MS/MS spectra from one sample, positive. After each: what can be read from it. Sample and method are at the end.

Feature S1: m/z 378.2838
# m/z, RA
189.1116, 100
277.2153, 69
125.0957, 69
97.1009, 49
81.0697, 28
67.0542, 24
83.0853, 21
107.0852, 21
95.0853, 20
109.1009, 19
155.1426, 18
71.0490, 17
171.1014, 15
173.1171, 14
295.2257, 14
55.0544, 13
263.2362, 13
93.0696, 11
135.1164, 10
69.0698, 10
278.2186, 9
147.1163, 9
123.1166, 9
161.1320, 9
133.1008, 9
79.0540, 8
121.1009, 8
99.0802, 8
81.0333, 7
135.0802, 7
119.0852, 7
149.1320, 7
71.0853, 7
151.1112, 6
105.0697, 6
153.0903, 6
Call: Likely formula C19H36O6 ([M+NH4]+, ion C19H40NO6+). RT = 324 s.
Assigned peaks: m/z 295.2257 C18H31O3+ (CH9NO3 lost) | m/z 277.2153 C18H29O2+ (CH11NO4 lost) | m/z 263.2362 C18H31O+ (CH9NO5 lost) | m/z 189.1116 C9H17O4+ (C10H23NO2 lost) | m/z 173.1171 C9H17O3+ | m/z 171.1014 C9H15O3+ | m/z 161.1320 C12H17+ | m/z 155.1426 C10H19O+ | m/z 153.0903 C9H13O2+ | m/z 151.1112 C10H15O+ | m/z 149.1320 C11H17+ | m/z 147.1163 C11H15+ | m/z 135.1164 C10H15+ | m/z 135.0802 C9H11O+ | m/z 133.1008 C10H13+ | m/z 125.0957 C8H13O+ | m/z 123.1166 C9H15+ | m/z 119.0852 C9H11+ | m/z 109.1009 C8H13+ | m/z 107.0852 C8H11+ | m/z 105.0697 C8H9+ | m/z 99.0802 C6H11O+ | m/z 97.1009 C7H13+ | m/z 95.0853 C7H11+ | m/z 93.0696 C7H9+ | m/z 83.0853 C6H11+ | m/z 81.0697 C6H9+ | m/z 81.0333 C5H5O+ | m/z 79.0540 C6H7+ | m/z 71.0853 C5H11+ | m/z 71.0490 C4H7O+ | m/z 69.0698 C5H9+ | m/z 67.0542 C5H7+ | m/z 55.0544 C4H7+

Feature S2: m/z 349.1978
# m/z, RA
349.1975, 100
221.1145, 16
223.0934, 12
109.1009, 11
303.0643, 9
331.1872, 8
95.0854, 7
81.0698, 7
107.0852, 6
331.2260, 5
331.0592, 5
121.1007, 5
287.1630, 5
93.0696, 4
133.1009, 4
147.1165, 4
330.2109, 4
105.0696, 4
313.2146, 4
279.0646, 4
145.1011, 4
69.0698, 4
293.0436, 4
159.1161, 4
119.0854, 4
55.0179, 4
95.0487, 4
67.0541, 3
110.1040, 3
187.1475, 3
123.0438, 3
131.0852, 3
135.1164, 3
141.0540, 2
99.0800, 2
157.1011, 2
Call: Tentative composition C18H30NaO5+. RT = 323 s.
Assigned peaks: m/z 349.1975 C18H30NaO5+ precursor | m/z 331.1872 C18H28NaO4+ (H2O lost) | m/z 223.0934 C10H16NaO4+ (C8H14O lost) | m/z 221.1145 C11H18NaO3+ (C7H12O2 lost) | m/z 187.1475 C14H19+ (C4H11NaO5 lost) | m/z 159.1161 C12H15+ (C6H15NaO5 lost) | m/z 157.1011 C12H13+ (C6H17NaO5 lost) | m/z 147.1165 C11H15+ | m/z 145.1011 C11H13+ | m/z 141.0540 C7H9O3+ | m/z 135.1164 C10H15+ | m/z 133.1009 C10H13+ | m/z 131.0852 C10H11+ | m/z 123.0438 C7H7O2+ | m/z 119.0854 C9H11+ | m/z 109.1009 C8H13+ | m/z 107.0852 C8H11+ | m/z 105.0696 C8H9+ | m/z 99.0800 C6H11O+ | m/z 95.0854 C7H11+ | m/z 95.0487 C6H7O+ | m/z 93.0696 C7H9+ | m/z 81.0698 C6H9+ | m/z 69.0698 C5H9+ | m/z 67.0541 C5H7+ | m/z 55.0179 C3H3O+

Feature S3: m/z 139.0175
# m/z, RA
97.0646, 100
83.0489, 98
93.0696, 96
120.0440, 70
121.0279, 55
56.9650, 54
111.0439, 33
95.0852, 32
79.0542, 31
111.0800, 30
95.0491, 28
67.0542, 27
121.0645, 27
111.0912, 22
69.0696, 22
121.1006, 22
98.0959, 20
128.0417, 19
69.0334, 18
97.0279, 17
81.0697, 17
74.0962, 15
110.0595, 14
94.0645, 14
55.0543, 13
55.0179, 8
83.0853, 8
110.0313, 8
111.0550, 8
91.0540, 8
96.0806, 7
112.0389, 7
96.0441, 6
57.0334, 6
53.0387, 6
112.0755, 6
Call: Likely calcium adduct ion: CaC4H7N2O+. A better scan would help confirm this. RT = 327 s

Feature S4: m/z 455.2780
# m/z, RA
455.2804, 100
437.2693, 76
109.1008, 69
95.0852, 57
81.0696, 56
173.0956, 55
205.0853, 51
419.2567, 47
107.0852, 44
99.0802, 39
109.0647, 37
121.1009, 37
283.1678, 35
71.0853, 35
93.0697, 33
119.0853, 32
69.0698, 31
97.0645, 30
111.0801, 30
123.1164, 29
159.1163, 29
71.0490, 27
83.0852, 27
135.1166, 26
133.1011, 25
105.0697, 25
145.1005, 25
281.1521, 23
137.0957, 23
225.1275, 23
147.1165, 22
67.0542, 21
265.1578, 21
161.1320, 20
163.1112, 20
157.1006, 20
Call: The ion is C28H39O5+. RT = 320 s.
Assigned peaks: m/z 455.2804 C28H39O5+ precursor | m/z 419.2567 C28H35O3+ (2 H2O lost) | m/z 283.1678 C19H23O2+ (C9H16O3 lost) | m/z 281.1521 C19H21O2+ (C9H18O3 lost) | m/z 265.1578 C19H21O+ (C9H18O4 lost) | m/z 225.1275 C16H17O+ | m/z 205.0853 C12H13O3+ | m/z 173.0956 C12H13O+ | m/z 163.1112 C11H15O+ | m/z 161.1320 C12H17+ | m/z 159.1163 C12H15+ | m/z 157.1006 C12H13+ | m/z 147.1165 C11H15+ | m/z 145.1005 C11H13+ | m/z 137.0957 C9H13O+ | m/z 135.1166 C10H15+ | m/z 133.1011 C10H13+ | m/z 123.1164 C9H15+ | m/z 119.0853 C9H11+ | m/z 111.0801 C7H11O+ | m/z 109.1008 C8H13+ | m/z 109.0647 C7H9O+ | m/z 107.0852 C8H11+ | m/z 105.0697 C8H9+ | m/z 99.0802 C6H11O+ | m/z 97.0645 C6H9O+ | m/z 95.0852 C7H11+ | m/z 93.0697 C7H9+ | m/z 83.0852 C6H11+ | m/z 81.0696 C6H9+ | m/z 71.0853 C5H11+ | m/z 71.0490 C4H7O+ | m/z 69.0698 C5H9+ | m/z 67.0542 C5H7+

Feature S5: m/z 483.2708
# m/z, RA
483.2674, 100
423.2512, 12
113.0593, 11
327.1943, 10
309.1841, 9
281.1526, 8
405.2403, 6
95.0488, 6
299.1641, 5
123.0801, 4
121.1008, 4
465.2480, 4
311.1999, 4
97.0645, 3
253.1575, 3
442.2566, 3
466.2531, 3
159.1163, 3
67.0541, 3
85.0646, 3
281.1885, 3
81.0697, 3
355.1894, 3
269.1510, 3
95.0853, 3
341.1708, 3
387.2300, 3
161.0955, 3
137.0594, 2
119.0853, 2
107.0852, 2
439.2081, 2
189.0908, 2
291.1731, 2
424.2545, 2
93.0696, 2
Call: Losses from the precursor: C2H4O2 to 423.2512. Small ions: 159.1163 C12H15+, 137.0594 C8H9O2+, 123.0801 C8H11O+, 119.0853 C9H11+, 113.0593 C6H9O2+, 107.0852 C8H11+, 97.0645 C6H9O+, 95.0853 C7H11+, 95.0488 C6H7O+, 93.0696 C7H9+, 85.0646 C5H9O+, 81.0697 C6H9+, 67.0541 C5H7+. Ranked ion formulas (unconfirmed): C27H40NaO6+, score 0.08. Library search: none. RT = 323 s

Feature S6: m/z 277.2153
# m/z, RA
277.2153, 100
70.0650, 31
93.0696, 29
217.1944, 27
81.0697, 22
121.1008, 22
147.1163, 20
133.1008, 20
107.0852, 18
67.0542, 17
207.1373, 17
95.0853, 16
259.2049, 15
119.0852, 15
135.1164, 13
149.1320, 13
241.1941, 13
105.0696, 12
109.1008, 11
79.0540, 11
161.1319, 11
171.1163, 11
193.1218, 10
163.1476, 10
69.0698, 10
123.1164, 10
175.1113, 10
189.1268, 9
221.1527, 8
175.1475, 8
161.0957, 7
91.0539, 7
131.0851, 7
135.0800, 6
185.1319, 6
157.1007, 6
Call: Losses from the precursor: H2O to 259.2049, 2 H2O to 241.1941, C4H8 to 221.1527, C2H4O2 to 217.1944. Small ions: 163.1476 C12H19+, 161.1319 C12H17+, 149.1320 C11H17+, 147.1163 C11H15+, 135.1164 C10H15+, 135.0800 C9H11O+, 133.1008 C10H13+, 131.0851 C10H11+, 123.1164 C9H15+, 119.0852 C9H11+, 109.1008 C8H13+, 107.0852 C8H11+, 105.0696 C8H9+, 95.0853 C7H11+, 93.0696 C7H9+, 91.0539 C7H7+, 81.0697 C6H9+, 79.0540 C6H7+, 70.0650 C4H8N+, 69.0698 C5H9+, 67.0542 C5H7+. Possible markers: 91.0539 (benzyl or tropylium), 70.0650 (proline immonium). No formula scored well. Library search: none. RT = 324 s

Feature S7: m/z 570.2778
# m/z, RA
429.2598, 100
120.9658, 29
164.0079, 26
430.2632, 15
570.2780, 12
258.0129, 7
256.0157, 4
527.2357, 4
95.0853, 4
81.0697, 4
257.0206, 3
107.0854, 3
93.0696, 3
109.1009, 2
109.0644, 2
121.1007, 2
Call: Likely AKML D, CC1CCCC=CCCCCCCCCC(O)C(O)C2OC2C(OP(=O)(O)OCCN)CC=CC(=O)O1 (C26H46NO9P, [M+Na]+). RT = 328 s.
Possible structures for C26H46NO9P [M+Na]+ (probability): AKML D, CC1CCCC=CCCCCCCCCC(O)C(O)C2OC2C(OP(=O)(O)OCCN)CC=CC(=O)O1 (72%) | something else (28%)
Assigned peaks: m/z 570.2780 C26H46NNaO9P+ precursor | m/z 527.2357 C24H41NaO9P+ (C2H5N lost) | m/z 429.2598 C24H38NaO5+ (C2H8NO4P lost) | m/z 258.0129 C7H10NNaO6P+ | m/z 164.0079 C2H8NNaO4P+

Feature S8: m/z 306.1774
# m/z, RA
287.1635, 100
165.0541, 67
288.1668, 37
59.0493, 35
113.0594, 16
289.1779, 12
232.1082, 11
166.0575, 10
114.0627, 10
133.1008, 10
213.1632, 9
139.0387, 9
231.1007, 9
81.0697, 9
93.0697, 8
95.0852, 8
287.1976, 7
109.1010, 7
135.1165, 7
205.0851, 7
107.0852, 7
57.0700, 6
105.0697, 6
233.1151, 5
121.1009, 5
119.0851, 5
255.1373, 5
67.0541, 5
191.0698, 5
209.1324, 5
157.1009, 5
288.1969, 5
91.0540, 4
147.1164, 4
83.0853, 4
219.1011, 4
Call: Tentative composition C18H25O4+. The selected precursor is its M+1 isotope peak. RT = 322 s

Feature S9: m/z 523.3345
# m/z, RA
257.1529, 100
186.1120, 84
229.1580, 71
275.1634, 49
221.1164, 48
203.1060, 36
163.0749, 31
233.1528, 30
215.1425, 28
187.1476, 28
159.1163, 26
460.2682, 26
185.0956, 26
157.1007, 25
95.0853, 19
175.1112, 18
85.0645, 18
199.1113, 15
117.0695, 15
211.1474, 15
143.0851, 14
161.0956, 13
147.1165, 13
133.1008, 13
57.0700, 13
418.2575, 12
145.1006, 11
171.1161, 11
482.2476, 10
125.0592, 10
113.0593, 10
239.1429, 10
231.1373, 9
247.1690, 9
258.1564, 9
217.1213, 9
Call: Likely formula C28H43NO7 ([M+NH4]+, ion C28H47N2O7+). RT = 327 s.
Assigned peaks: m/z 460.2682 C26H38NO6+ (C2H9NO lost) | m/z 418.2575 C24H36NO5+ (C4H11NO2 lost) | m/z 275.1634 C17H23O3+ | m/z 257.1529 C17H21O2+ | m/z 247.1690 C16H23O2+ | m/z 239.1429 C17H19O+ | m/z 233.1528 C15H21O2+ | m/z 231.1373 C15H19O2+ | m/z 229.1580 C16H21O+ | m/z 221.1164 C13H17O3+ | m/z 217.1213 C14H17O2+ | m/z 215.1425 C15H19O+ | m/z 211.1474 C16H19+ | m/z 203.1060 C13H15O2+ | m/z 199.1113 C14H15O+ | m/z 187.1476 C14H19+ | m/z 186.1120 C9H16NO3+ | m/z 185.0956 C13H13O+ | m/z 175.1112 C12H15O+ | m/z 171.1161 C13H15+ | m/z 163.0749 C10H11O2+ | m/z 161.0956 C11H13O+ | m/z 159.1163 C12H15+ | m/z 157.1007 C12H13+ | m/z 147.1165 C11H15+ | m/z 145.1006 C11H13+ | m/z 143.0851 C11H11+ | m/z 133.1008 C10H13+ | m/z 125.0592 C7H9O2+ | m/z 117.0695 C9H9+ | m/z 113.0593 C6H9O2+ | m/z 95.0853 C7H11+ | m/z 85.0645 C5H9O+ | m/z 57.0700 C4H9+

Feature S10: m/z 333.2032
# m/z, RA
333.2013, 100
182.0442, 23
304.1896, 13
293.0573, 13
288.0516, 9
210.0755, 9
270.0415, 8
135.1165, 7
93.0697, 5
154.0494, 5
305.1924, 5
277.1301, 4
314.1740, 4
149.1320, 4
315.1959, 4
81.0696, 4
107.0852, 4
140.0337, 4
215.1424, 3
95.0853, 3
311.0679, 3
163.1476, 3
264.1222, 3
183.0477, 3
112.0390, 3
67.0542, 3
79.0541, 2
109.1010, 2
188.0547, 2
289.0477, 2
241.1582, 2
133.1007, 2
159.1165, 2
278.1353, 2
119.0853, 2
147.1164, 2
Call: The ion is C18H30NaO4+. A better scan would help confirm this. RT = 323 s

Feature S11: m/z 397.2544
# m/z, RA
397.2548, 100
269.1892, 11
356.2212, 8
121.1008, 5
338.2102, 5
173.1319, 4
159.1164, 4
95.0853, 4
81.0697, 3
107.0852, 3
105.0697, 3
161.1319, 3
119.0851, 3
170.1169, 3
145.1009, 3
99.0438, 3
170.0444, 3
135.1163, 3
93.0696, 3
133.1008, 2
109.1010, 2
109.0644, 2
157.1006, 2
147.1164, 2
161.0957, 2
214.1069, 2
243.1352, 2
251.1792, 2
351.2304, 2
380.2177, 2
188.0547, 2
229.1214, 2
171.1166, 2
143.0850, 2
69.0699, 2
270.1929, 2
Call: Likely formula C20H38O6 ([M+Na]+, ion C20H38NaO6+). This ion alone may not settle the call. RT = 326 s.
Assigned peaks: m/z 397.2548 C20H38NaO6+ precursor | m/z 269.1892 C19H25O+ (CH13NaO5 lost) | m/z 173.1319 C13H17+ | m/z 171.1166 C13H15+ | m/z 161.1319 C12H17+ | m/z 161.0957 C11H13O+ | m/z 159.1164 C12H15+ | m/z 157.1006 C12H13+ | m/z 147.1164 C11H15+ | m/z 145.1009 C11H13+ | m/z 143.0850 C11H11+ | m/z 135.1163 C10H15+ | m/z 133.1008 C10H13+ | m/z 119.0851 C9H11+ | m/z 109.1010 C8H13+ | m/z 109.0644 C7H9O+ | m/z 107.0852 C8H11+ | m/z 105.0697 C8H9+ | m/z 99.0438 C5H7O2+ | m/z 95.0853 C7H11+ | m/z 93.0696 C7H9+ | m/z 81.0697 C6H9+ | m/z 69.0699 C5H9+

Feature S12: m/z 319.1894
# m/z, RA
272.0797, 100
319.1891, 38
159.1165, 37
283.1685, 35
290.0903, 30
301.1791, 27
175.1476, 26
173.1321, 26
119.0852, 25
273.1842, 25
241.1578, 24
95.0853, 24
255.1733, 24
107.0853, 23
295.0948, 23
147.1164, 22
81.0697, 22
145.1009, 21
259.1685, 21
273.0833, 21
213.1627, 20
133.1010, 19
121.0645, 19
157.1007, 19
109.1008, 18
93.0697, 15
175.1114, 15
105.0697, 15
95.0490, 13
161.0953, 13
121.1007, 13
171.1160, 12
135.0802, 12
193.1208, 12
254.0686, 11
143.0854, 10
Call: The ion is C19H27O4+. RT = 324 s.
Assigned peaks: m/z 319.1891 C19H27O4+ precursor | m/z 301.1791 C19H25O3+ (H2O lost) | m/z 283.1685 C19H23O2+ (2 H2O lost) | m/z 273.1842 C18H25O2+ (CH2O2 lost) | m/z 259.1685 C17H23O2+ (C2H4O2 lost) | m/z 255.1733 C18H23O+ (CH2O2 + H2O lost) | m/z 241.1578 C17H21O+ (C2H6O3 lost) | m/z 213.1627 C16H21+ (C3H6O4 lost) | m/z 193.1208 C12H17O2+ (C7H10O2 lost) | m/z 175.1476 C13H19+ (C6H8O4 lost) | m/z 175.1114 C12H15O+ (C7H12O3 lost) | m/z 173.1321 C13H17+ (C6H10O4 lost) | m/z 171.1160 C13H15+ (C6H12O4 lost) | m/z 161.0953 C11H13O+ (C8H14O3 lost) | m/z 159.1165 C12H15+ (C7H12O4 lost) | m/z 157.1007 C12H13+ (C7H14O4 lost) | m/z 147.1164 C11H15+ (C8H12O4 lost) | m/z 145.1009 C11H13+ (C8H14O4 lost) | m/z 143.0854 C11H11+ (C8H16O4 lost) | m/z 135.0802 C9H11O+ (C10H16O3 lost) | m/z 133.1010 C10H13+ (C9H14O4 lost) | m/z 121.0645 C8H9O+ (C11H18O3 lost) | m/z 119.0852 C9H11+ | m/z 109.1008 C8H13+ | m/z 107.0853 C8H11+ | m/z 105.0697 C8H9+ | m/z 95.0853 C7H11+ | m/z 95.0490 C6H7O+ | m/z 93.0697 C7H9+ | m/z 81.0697 C6H9+

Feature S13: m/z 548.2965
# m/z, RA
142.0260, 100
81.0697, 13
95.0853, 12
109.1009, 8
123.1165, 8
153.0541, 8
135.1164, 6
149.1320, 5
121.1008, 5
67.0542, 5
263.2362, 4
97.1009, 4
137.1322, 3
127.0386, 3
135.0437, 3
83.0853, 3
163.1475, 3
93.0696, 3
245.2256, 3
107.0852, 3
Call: [M+H]+ of C26H46NO9P; best candidate, uncertain: AKML D, CC1CCCC=CCCCCCCCCC(O)C(O)C2OC2C(OP(=O)(O)OCCN)CC=CC(=O)O1. RT = 326 s.
Possible structures for C26H46NO9P [M+H]+ (probability): AKML D, CC1CCCC=CCCCCCCCCC(O)C(O)C2OC2C(OP(=O)(O)OCCN)CC=CC(=O)O1 (67%) | something else (33%)
Assigned peaks: m/z 263.2362 C18H31O+ | m/z 153.0541 C8H9O3+ | m/z 149.1320 C11H17+ | m/z 142.0260 C2H9NO4P+ | m/z 135.1164 C10H15+ | m/z 123.1165 C9H15+ | m/z 109.1009 C8H13+ | m/z 95.0853 C7H11+ | m/z 81.0697 C6H9+ | m/z 67.0542 C5H7+

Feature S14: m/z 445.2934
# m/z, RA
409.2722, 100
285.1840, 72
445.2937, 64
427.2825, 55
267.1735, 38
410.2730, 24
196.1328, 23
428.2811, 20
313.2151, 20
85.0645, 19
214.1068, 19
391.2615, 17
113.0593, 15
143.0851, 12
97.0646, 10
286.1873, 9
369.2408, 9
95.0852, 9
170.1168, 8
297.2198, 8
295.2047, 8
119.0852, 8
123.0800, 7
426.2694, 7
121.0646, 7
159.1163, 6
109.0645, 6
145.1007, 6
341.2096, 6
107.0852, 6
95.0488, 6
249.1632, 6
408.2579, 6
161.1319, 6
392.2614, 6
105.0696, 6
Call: Likely formula C27H40O5 ([M+H]+, ion C27H41O5+). RT = 326 s.
Assigned peaks: m/z 445.2937 C27H41O5+ precursor | m/z 427.2825 C27H39O4+ (H2O lost) | m/z 409.2722 C27H37O3+ (2 H2O lost) | m/z 391.2615 C27H35O2+ (3 H2O lost) | m/z 369.2408 C24H33O3+ (C3H8O2 lost) | m/z 341.2096 C22H29O3+ (C5H12O2 lost) | m/z 313.2151 C21H29O2+ (C6H12O3 lost) | m/z 297.2198 C21H29O+ (C6H12O4 lost) | m/z 295.2047 C21H27O+ (C6H14O4 lost) | m/z 285.1840 C19H25O2+ (C8H16O3 lost) | m/z 267.1735 C19H23O+ (C8H18O4 lost) | m/z 161.1319 C12H17+ | m/z 159.1163 C12H15+ | m/z 145.1007 C11H13+ | m/z 143.0851 C11H11+ | m/z 123.0800 C8H11O+ | m/z 121.0646 C8H9O+ | m/z 119.0852 C9H11+ | m/z 113.0593 C6H9O2+ | m/z 109.0645 C7H9O+ | m/z 107.0852 C8H11+ | m/z 105.0696 C8H9+ | m/z 97.0646 C6H9O+ | m/z 95.0852 C7H11+ | m/z 95.0488 C6H7O+ | m/z 85.0645 C5H9O+

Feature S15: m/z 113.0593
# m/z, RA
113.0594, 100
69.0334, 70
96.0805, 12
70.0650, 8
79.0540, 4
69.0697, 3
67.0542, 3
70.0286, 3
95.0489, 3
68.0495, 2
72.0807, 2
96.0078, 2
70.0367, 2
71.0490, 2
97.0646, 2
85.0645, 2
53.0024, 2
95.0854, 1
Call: Small ions: 79.0540 C6H7+, 69.0334 C4H5O+. No formula scored well. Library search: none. RT = 328 s

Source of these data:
Organism: Alternaria
Mass spectrometer: Q Exactive
Study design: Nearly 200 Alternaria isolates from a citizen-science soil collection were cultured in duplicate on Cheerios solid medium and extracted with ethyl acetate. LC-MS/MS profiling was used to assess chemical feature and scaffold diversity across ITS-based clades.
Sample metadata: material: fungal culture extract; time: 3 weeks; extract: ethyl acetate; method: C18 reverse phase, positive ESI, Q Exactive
Dataset: Chemical and Genetic Fungal Diversity
